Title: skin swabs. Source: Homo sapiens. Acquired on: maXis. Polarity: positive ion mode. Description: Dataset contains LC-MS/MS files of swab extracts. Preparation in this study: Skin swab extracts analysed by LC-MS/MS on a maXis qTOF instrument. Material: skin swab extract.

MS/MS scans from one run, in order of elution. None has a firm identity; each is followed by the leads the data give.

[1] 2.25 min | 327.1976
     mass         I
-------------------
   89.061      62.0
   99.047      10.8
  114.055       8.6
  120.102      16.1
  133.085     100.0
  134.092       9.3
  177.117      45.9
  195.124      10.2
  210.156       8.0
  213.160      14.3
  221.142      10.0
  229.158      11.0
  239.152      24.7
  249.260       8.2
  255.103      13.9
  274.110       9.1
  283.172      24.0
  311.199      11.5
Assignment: Tentatively heptaethylene glycol, OCCOCCOCCOCCOCCOCCOCCO (C14H30O8, [M+H]+). This scan alone may not settle the call. Confidence 0.65.
Structure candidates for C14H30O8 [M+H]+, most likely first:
  heptaethylene glycol, OCCOCCOCCOCCOCCOCCOCCO (0.65)
  none of these (0.35)

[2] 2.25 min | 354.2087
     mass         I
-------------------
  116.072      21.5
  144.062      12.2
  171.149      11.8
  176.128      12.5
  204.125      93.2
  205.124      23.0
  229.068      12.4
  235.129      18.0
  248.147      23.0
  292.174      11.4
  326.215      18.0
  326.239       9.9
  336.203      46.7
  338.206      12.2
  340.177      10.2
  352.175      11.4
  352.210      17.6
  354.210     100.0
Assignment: C15H32NO8+; most likely C15H31NO8 as [M+H]+. No structure assigned. This scan alone may not settle the call. Confidence 0.88.

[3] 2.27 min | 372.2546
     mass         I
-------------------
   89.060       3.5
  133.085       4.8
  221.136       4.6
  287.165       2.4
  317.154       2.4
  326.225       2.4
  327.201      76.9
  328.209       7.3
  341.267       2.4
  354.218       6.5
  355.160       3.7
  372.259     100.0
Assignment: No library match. Ranked ion formulas (unconfirmed): C20H38NO3S+, score 0.11.

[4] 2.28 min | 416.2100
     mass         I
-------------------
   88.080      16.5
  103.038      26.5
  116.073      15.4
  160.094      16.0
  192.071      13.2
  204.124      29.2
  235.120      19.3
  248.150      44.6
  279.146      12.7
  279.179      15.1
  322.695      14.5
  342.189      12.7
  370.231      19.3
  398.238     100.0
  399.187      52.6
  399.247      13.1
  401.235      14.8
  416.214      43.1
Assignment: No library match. No confident formula. Precursor loses NH3 to 399.187. Small ions: 103.038 C4H7O3+.

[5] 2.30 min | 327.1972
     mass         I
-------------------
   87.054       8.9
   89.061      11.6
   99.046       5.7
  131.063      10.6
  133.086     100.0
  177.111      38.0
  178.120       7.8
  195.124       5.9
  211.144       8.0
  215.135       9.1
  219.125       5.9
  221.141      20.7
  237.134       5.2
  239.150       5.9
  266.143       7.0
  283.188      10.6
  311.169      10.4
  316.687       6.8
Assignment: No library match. No confident formula. Small ions: 89.061 C4H9O2+, 87.054 C3H7N2O+.

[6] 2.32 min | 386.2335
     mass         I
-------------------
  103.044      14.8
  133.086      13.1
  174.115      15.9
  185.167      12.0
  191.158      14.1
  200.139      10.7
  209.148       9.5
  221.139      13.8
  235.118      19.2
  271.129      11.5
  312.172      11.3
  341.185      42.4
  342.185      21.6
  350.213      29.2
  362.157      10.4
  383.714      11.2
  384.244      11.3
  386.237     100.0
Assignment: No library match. No confident formula. Precursor loses 2 H2O to 350.213.

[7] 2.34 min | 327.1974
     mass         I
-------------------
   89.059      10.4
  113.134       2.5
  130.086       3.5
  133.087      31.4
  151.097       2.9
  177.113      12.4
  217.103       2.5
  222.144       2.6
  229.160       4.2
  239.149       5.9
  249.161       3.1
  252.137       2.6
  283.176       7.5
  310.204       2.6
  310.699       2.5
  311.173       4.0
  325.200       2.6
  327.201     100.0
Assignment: Tentatively heptaethylene glycol, OCCOCCOCCOCCOCCOCCOCCO (C14H30O8, [M+H]+). Likely class: Organooxygen compounds. Confidence 0.58.
Structure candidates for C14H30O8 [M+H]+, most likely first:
  heptaethylene glycol, OCCOCCOCCOCCOCCOCCOCCO (0.58)
  none of these (0.42)

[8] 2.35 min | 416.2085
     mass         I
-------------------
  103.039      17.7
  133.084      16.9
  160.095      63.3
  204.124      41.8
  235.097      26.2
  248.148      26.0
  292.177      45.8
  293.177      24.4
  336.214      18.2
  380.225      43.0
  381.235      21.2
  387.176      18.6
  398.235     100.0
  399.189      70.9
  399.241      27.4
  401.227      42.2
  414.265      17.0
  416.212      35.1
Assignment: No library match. No confident formula.

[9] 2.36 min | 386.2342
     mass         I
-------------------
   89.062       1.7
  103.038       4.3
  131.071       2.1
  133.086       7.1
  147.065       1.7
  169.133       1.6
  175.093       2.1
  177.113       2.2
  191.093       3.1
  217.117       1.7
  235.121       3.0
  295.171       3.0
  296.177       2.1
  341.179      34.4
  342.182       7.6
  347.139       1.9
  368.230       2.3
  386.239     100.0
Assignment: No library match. No confident formula. Precursor loses C2H7N to 341.179. Small ions: 103.038 C4H7O3+.

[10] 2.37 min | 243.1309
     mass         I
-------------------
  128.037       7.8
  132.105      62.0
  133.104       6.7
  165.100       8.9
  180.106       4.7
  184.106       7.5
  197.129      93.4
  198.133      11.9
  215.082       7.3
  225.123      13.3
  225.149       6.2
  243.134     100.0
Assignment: [M+H]+ of C11H18N2O4; a weak lead is Pyroglutamylleucine, CC(C)CC(NC(=O)C1CCC(=O)N1)C(=O)O or something close to it. Likely class: Carboxylic acids and derivatives. This scan alone may not settle the call. Confidence 0.50.
Structure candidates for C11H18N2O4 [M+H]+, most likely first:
  Pyroglutamylleucine, CC(C)CC(NC(=O)C1CCC(=O)N1)C(=O)O (0.39)
  PyroglutamylIsoleucine, CCC(C)C(NC(=O)C1CCC(=O)N1)C(=O)O (0.08)
  none of these (0.53)

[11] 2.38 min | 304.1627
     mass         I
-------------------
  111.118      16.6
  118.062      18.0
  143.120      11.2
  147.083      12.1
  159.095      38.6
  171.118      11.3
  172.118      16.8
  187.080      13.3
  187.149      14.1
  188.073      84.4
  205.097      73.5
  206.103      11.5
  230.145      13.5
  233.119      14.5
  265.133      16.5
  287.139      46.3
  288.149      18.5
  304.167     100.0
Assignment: Best ion formula, uncertain: C16H22N3O3+. Confidence 0.70.

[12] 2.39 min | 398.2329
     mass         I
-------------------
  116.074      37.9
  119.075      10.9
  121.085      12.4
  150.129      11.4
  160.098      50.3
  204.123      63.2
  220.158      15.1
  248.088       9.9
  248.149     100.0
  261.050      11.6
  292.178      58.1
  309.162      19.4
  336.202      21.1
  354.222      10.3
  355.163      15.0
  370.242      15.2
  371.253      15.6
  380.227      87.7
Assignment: C17H36NO9+; most likely C17H35NO9 as [M+H]+. No structure assigned. This scan alone may not settle the call. Confidence 0.74.

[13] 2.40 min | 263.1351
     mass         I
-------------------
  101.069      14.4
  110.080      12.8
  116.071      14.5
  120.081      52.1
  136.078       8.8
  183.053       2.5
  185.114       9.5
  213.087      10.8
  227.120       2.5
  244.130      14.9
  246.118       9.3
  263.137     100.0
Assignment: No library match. No confident formula. Small ions: 116.071 C5H10NO2+, 101.069 C4H9N2O+.

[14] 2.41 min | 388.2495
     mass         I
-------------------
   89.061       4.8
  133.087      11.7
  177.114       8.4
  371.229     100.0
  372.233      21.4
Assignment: Best ion formula, uncertain: C16H38NO9+. This ion alone may not settle the call. Confidence 0.78.

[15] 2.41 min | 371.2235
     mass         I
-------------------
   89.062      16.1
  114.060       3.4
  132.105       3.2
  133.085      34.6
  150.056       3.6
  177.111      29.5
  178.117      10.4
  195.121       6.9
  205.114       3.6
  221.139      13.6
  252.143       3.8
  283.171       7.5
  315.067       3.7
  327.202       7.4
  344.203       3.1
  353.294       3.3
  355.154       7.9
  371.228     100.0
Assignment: Best ion formula, uncertain: C16H35O9+. Confidence 0.57.

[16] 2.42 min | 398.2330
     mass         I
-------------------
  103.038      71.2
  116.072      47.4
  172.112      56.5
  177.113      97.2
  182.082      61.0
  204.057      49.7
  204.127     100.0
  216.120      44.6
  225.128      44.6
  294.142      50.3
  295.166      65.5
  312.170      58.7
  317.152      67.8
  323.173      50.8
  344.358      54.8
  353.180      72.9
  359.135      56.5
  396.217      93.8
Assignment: Best ion formula, uncertain: C17H36NO9+. This scan alone may not settle the call.

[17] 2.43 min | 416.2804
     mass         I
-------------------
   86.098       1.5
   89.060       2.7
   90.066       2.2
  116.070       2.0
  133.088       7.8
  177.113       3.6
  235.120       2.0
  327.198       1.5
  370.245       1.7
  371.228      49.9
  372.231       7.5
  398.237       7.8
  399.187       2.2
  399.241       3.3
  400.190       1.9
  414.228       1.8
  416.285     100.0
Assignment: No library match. Ranked ion formulas (unconfirmed): C22H42NO4S+, score 0.24. Small ions: 89.060 C4H9O2+.

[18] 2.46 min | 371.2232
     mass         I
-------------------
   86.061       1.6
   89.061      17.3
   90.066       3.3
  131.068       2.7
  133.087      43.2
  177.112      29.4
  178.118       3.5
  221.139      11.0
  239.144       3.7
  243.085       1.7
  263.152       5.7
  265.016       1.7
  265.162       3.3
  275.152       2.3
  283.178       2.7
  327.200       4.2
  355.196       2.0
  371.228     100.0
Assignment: Likely Octaethylene glycol, OCCOCCOCCOCCOCCOCCOCCOCCO (C16H34O9, [M+H]+). Confidence 0.86.
Structure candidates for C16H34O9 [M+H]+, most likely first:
  Octaethylene glycol, OCCOCCOCCOCCOCCOCCOCCOCCO (0.86)
  none of these (0.14)

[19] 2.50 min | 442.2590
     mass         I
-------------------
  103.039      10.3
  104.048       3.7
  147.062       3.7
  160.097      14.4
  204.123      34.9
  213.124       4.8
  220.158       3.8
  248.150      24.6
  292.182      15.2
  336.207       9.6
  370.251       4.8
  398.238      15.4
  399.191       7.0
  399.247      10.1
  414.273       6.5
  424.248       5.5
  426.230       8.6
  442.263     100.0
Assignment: Best ion formula, uncertain: C19H40NO10+. This scan alone may not settle the call. Confidence 0.67.
Structure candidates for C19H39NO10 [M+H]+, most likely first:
  O=CN(CCOCCOCCOCCO)CCOCCOCCOCCOCCO (in silico) (0.12)
  none of these (0.88)

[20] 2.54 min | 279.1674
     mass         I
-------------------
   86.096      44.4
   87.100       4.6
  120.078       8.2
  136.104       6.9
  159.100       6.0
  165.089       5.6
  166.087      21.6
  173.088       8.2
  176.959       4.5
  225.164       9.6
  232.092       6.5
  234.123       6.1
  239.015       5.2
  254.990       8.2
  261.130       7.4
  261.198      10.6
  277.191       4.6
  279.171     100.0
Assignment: C15H23N2O3+; most likely C15H22N2O3 as [M+H]+. No structure assigned. This scan alone may not settle the call. Confidence 0.88.
Structure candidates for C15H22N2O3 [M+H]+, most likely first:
  H-Leu-Phe-OH, CC(C)CC(N)C(=O)NC(Cc1ccccc1)C(=O)O (0.31)
  H-Ile-Phe, CCC(C)C(N)C(=O)NC(Cc1ccccc1)C(=O)O (0.04)
  none of these (0.65)

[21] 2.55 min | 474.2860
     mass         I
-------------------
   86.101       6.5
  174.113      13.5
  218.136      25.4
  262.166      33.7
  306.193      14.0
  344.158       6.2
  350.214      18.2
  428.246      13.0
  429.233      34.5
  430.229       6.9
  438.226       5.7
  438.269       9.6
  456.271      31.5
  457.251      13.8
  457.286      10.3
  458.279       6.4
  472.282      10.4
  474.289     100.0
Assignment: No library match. No confident formula. Precursor loses C2H6O to 428.246.

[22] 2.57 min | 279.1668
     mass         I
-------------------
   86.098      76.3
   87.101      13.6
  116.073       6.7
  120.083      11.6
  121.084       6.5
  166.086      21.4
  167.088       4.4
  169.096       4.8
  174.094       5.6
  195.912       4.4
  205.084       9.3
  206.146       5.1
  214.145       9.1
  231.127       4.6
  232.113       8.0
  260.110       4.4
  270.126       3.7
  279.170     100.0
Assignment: C15H23N2O3+; most likely C15H22N2O3 as [M+H]+. No structure assigned. This scan alone may not settle the call. Confidence 0.87.
Structure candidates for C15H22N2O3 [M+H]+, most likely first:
  H-Leu-Phe-OH, CC(C)CC(N)C(=O)NC(Cc1ccccc1)C(=O)O (0.31)
  H-Ile-Phe, CCC(C)C(N)C(=O)NC(Cc1ccccc1)C(=O)O (0.04)
  none of these (0.65)

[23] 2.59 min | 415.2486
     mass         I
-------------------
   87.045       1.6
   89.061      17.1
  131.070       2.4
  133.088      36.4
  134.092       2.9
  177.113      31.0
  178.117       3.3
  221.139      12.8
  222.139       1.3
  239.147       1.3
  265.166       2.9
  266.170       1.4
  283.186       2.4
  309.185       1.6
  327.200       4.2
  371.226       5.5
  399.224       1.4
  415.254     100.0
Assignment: Likely Nonaethylene glycol, OCCOCCOCCOCCOCCOCCOCCOCCOCCO (C18H38O10, [M+H]+). This scan alone may not settle the call. Confidence 0.73.
Structure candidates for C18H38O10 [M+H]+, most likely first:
  Nonaethylene glycol, OCCOCCOCCOCCOCCOCCOCCOCCOCCO (0.73)
  OCCOCCOCCOCC(COCCO)COCCOCCOCCO (0.04)
  OCCOCCOCCOCCOCCOCC(O)CCC(CO)(CO)CO (0.03)
  none of these (0.20)

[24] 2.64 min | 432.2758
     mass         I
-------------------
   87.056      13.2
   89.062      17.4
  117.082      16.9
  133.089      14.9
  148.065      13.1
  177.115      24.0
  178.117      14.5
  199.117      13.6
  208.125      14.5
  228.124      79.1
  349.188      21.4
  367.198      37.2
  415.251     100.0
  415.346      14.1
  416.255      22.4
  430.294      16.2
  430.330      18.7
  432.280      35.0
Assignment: Best ion formula, uncertain: C18H42NO10+. This scan alone may not settle the call. Some main peaks are unassigned, so the spectrum may be mixed.

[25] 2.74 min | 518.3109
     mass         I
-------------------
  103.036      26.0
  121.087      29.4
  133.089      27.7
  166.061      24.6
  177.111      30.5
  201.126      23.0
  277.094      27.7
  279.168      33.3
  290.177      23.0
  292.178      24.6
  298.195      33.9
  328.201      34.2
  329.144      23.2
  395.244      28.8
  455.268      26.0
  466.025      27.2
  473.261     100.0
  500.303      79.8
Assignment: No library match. No confident formula. Precursor loses H2O to 500.303.
